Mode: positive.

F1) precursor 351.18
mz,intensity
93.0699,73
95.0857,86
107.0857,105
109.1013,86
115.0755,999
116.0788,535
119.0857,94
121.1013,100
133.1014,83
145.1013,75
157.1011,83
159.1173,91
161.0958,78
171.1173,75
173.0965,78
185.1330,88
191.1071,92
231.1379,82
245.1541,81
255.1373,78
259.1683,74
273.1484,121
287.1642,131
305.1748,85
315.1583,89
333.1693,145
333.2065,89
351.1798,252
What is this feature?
Low-mass fragments fit 171.1173 C13H15+, 159.1173 C12H15+, 157.1011 C12H13+, 145.1013 C11H13+, 133.1014 C10H13+, 121.1013 C9H13+, 119.0857 C9H11+, 115.0755 C6H11O2+, 109.1013 C8H13+, 107.0857 C8H11+, 95.0857 C7H11+, 93.0699 C7H9+. RT = 454 s

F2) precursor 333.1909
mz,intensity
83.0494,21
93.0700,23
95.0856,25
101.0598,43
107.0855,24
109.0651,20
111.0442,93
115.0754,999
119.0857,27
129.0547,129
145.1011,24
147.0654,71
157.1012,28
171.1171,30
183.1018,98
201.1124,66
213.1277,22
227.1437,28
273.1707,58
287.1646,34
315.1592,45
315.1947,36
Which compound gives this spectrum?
Low-mass fragments fit 147.0654 C6H11O4+, 129.0547 C6H9O3+, 115.0754 C6H11O2+, 111.0442 C6H7O2+. RT = 455 s

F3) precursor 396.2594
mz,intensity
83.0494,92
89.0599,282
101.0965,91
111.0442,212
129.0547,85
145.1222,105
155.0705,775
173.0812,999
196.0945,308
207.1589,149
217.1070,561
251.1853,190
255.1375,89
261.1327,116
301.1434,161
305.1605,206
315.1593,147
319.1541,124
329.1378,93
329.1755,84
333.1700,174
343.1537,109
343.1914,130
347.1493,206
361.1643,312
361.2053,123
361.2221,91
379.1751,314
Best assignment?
Low-mass fragments fit 173.0812 C8H13O4+, 155.0705 C8H11O3+, 145.1222 C8H17O2+, 129.0547 C6H9O3+, 111.0442 C6H7O2+, 101.0965 C6H13O+, 89.0599 C4H9O2+, 83.0494 C5H7O+. Often a marker: 89.0599 (polyethylene glycol unit); isomers are possible. RT = 456 s

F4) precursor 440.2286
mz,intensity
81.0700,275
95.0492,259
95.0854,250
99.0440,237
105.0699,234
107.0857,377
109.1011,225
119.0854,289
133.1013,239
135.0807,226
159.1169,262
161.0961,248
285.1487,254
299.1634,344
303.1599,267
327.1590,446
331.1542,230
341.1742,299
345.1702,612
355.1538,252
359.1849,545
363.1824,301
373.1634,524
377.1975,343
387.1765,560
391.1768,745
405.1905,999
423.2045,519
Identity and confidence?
Low-mass fragments fit 159.1169 C12H15+, 135.0807 C9H11O+, 133.1013 C10H13+, 119.0854 C9H11+, 109.1011 C8H13+, 107.0857 C8H11+, 105.0699 C8H9+, 99.0440 C5H7O2+, 95.0854 C7H11+, 95.0492 C6H7O+, 81.0700 C6H9+. RT = 457 s

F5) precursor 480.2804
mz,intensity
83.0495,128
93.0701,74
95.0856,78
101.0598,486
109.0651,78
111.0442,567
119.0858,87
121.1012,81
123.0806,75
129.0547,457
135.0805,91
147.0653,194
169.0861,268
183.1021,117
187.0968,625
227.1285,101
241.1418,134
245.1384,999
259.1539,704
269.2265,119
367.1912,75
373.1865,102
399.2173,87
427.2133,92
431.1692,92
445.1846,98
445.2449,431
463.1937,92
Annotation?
Low-mass fragments fit 147.0653 C6H11O4+, 135.0805 C9H11O+, 129.0547 C6H9O3+, 123.0806 C8H11O+, 121.1012 C9H13+, 119.0858 C9H11+, 111.0442 C6H7O2+, 109.0651 C7H9O+, 101.0598 C5H9O2+, 95.0856 C7H11+, 93.0701 C7H9+, 83.0495 C5H7O+. RT = 457 s

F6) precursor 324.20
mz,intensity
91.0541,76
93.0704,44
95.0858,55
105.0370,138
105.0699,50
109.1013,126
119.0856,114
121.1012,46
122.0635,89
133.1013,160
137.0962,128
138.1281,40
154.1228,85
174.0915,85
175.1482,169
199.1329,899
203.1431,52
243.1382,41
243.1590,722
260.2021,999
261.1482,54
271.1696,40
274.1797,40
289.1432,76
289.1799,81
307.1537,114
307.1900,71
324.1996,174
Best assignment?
Low-mass fragments fit 154.1228 C9H16NO+, 137.0962 C9H13O+, 133.1013 C10H13+, 119.0856 C9H11+, 109.1013 C8H13+, 95.0858 C7H11+, 91.0541 C7H7+. RT = 458 s

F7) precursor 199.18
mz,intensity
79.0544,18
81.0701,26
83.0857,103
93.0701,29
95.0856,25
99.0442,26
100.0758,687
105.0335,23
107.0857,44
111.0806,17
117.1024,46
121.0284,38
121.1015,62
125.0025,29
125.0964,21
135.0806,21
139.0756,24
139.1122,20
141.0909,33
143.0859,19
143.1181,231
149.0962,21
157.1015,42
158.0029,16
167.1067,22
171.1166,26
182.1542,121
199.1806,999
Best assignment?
Low-mass fragments fit 143.1181 C7H15N2O+, 117.1024 C5H13N2O+, 100.0758 C5H10NO+, 83.0857 C6H11+. RT = 459 s

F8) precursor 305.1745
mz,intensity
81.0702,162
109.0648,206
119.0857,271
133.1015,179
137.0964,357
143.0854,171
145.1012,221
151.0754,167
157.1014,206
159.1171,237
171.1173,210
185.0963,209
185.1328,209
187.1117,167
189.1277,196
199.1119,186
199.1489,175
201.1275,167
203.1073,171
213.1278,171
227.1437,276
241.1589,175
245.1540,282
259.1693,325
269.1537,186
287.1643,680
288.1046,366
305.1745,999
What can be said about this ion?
Low-mass fragments fit 171.1173 C13H15+, 159.1171 C12H15+, 157.1014 C12H13+, 145.1012 C11H13+, 143.0854 C11H11+, 137.0964 C9H13O+, 133.1015 C10H13+, 119.0857 C9H11+, 109.0648 C7H9O+, 81.0702 C6H9+. RT = 460 s

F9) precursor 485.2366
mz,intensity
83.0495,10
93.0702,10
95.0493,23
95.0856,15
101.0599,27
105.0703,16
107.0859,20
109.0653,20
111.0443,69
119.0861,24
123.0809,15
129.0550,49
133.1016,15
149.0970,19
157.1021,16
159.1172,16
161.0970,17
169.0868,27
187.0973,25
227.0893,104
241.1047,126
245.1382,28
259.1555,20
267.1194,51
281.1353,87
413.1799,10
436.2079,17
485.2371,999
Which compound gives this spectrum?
Low-mass fragments fit 159.1172 C12H15+, 133.1016 C10H13+, 129.0550 C6H9O3+, 123.0809 C8H11O+, 119.0861 C9H11+, 111.0443 C6H7O2+, 109.0653 C7H9O+, 107.0859 C8H11+, 105.0703 C8H9+, 101.0599 C5H9O2+, 95.0856 C7H11+, 95.0493 C6H7O+, 93.0702 C7H9+, 83.0495 C5H7O+. RT = 461 s

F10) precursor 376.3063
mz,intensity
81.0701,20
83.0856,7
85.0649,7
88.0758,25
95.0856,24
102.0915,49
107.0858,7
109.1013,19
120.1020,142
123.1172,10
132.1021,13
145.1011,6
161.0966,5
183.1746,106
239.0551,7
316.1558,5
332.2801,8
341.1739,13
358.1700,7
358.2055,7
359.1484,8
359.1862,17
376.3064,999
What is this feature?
Low-mass fragments fit 132.1021 C6H14NO2+, 123.1172 C9H15+, 120.1020 C5H14NO2+, 109.1013 C8H13+, 102.0915 C5H12NO+, 95.0856 C7H11+, 88.0758 C4H10NO+, 81.0701 C6H9+. RT = 462 s

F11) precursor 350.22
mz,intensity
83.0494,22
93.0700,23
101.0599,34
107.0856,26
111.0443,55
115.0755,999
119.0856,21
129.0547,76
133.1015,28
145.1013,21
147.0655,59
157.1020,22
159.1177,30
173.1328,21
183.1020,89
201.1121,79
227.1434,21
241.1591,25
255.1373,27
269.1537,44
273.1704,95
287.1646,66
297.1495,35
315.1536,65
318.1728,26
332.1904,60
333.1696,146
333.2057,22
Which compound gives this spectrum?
Low-mass fragments fit 147.0655 C6H11O4+, 129.0547 C6H9O3+, 115.0755 C6H11O2+, 111.0443 C6H7O2+. RT = 462 s

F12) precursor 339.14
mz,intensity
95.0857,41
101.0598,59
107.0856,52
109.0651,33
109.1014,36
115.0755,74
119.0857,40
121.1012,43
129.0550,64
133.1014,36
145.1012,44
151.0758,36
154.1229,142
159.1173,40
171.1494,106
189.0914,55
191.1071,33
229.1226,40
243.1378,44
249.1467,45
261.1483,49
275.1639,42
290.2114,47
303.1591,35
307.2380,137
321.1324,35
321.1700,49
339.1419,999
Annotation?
Low-mass fragments fit 159.1173 C12H15+, 151.0758 C9H11O2+, 145.1012 C11H13+, 133.1014 C10H13+, 129.0550 C6H9O3+, 121.1012 C9H13+, 119.0857 C9H11+, 115.0755 C6H11O2+, 109.1014 C8H13+, 109.0651 C7H9O+, 107.0856 C8H11+, 101.0598 C5H9O2+, 95.0857 C7H11+. RT = 463 s

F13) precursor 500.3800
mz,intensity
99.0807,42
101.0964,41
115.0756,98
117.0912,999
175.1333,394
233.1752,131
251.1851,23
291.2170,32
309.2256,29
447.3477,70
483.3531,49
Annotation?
Low-mass fragments fit 117.0912 C6H13O2+, 115.0756 C6H11O2+. RT = 464 s

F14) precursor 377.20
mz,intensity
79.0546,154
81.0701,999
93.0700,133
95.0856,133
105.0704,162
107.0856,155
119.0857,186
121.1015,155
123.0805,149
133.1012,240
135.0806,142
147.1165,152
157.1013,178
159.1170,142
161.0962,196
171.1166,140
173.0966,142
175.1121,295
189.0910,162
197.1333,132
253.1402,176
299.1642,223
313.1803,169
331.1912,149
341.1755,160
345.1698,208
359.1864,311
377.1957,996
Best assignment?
Likely calcium adduct ion: CaC17H36NO3Cl+. Estimated probability 0.51. RT = 465 s

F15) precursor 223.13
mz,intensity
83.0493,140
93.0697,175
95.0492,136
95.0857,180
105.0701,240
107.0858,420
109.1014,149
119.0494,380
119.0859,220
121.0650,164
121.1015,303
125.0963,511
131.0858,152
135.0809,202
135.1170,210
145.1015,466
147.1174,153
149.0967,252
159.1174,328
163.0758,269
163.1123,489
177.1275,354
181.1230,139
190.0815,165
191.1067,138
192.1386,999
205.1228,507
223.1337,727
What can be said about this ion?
Low-mass fragments fit 125.0963 C8H13O+, 109.1014 C8H13+, 95.0857 C7H11+, 83.0493 C5H7O+. RT = 468 s

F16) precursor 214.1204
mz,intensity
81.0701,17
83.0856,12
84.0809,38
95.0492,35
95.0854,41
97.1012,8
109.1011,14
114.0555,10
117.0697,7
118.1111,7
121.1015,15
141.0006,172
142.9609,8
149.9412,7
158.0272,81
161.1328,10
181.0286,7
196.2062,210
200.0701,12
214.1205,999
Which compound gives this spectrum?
Low-mass fragments fit 121.1015 C9H13+, 109.1011 C8H13+, 95.0854 C7H11+, 95.0492 C6H7O+, 84.0809 C5H10N+, 83.0856 C6H11+, 81.0701 C6H9+. Often a marker: 84.0809 (lysine or pipecolate immonium); isomers are possible. RT = 469 s

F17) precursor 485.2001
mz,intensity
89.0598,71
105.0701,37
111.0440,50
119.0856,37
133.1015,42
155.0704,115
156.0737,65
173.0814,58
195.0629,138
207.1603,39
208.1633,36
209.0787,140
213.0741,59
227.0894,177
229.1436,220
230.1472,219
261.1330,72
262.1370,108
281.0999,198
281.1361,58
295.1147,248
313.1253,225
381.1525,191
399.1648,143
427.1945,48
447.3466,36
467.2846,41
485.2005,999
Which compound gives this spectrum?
Low-mass fragments fit 155.0704 C8H11O3+, 133.1015 C10H13+, 119.0856 C9H11+, 111.0440 C6H7O2+, 105.0701 C8H9+, 89.0598 C4H9O2+. Often a marker: 89.0598 (polyethylene glycol unit); isomers are possible. RT = 470 s

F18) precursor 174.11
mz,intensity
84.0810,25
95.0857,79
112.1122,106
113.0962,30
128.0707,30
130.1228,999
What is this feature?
Unassigned. RT = 471 s

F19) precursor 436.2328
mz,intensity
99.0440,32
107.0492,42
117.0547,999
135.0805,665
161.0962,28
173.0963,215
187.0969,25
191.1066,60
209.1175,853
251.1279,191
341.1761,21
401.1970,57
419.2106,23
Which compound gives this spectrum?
Low-mass fragments fit 135.0805 C9H11O+, 117.0547 C5H9O3+. RT = 472 s

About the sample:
Source given for the study: environmental samples
Instrument: Q Exactive
This injection: extract: solid-phase extraction (PPL); material: reef seawater dissolved organic matter (PPL extract); setting: coral reef, Moorea
Data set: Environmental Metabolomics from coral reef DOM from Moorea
